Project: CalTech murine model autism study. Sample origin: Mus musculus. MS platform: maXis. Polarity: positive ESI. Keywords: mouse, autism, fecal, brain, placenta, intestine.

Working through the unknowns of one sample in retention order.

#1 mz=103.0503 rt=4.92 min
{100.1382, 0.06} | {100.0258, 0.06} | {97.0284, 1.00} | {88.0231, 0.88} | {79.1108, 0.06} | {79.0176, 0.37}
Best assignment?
Best ion formula, uncertain: C3H7N2O2+. Some main peaks are unassigned, so the spectrum may be mixed.

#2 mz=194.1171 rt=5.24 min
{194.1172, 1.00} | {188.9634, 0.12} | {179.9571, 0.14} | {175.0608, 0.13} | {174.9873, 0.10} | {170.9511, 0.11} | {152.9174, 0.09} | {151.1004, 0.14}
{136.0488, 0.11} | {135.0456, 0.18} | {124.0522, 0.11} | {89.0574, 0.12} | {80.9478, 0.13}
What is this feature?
Best ion formula, uncertain: C11H16NO2+.

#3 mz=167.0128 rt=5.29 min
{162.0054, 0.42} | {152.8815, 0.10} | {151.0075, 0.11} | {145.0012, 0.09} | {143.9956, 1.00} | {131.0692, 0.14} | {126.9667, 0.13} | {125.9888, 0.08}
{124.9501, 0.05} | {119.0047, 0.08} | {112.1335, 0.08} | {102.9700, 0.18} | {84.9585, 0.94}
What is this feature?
Reads as inorganic or metal-containing ion. Confidence 0.80.

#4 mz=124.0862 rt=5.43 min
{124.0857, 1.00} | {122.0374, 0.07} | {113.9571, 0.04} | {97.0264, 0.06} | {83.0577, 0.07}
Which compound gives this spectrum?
Best ion formula, uncertain: C6H10N3+.

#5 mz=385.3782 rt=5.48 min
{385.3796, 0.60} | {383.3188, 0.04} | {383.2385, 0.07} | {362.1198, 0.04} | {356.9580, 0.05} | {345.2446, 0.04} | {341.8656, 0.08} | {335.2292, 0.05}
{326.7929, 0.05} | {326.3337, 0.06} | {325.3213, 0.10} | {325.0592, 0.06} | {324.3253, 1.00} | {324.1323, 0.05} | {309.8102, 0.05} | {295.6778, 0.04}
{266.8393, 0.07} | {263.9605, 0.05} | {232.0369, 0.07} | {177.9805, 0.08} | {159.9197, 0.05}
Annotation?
Best ion formula, uncertain: C23H49N2O2+. Confidence 0.58.
Fragment ions: 385.3796: C23H49N2O2+ (precursor); 325.3213: C20H41N2O+ (loss of C3H8O); 324.3253: C21H42NO+ (loss of C2H7NO)

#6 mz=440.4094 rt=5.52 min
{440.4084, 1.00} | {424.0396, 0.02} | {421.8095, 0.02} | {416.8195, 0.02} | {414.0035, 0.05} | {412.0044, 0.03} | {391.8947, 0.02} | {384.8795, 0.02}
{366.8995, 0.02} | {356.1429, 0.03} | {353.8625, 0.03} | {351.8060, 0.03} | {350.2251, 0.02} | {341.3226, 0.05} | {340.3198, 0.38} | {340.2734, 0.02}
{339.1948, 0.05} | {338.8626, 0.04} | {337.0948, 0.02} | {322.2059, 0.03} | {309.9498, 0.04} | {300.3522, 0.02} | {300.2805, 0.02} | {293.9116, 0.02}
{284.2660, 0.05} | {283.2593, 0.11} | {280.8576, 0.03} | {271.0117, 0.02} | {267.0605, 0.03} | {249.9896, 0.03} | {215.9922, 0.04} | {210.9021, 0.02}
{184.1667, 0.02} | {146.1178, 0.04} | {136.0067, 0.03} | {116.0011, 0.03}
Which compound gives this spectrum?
Best ion formula, uncertain: C27H54NO3+. Confidence 0.58.
Fragment ions: 440.4084: C27H54NO3+ (precursor); 340.3198: C21H42NO2+ (loss of C6H12O); 146.1178: C7H16NO2+

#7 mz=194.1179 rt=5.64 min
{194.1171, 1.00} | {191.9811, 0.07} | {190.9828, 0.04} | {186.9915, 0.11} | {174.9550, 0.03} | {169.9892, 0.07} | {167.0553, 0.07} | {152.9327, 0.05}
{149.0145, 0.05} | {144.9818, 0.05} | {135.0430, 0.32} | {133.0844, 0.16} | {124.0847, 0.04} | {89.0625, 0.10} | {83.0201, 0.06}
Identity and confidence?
Best ion formula, uncertain: C11H16NO2+.

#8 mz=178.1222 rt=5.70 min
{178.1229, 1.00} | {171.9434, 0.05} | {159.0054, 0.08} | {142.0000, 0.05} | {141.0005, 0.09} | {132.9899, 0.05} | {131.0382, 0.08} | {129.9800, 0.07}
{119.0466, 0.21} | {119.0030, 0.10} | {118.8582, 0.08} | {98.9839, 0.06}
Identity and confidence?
Best ion formula, uncertain: C11H16NO+.
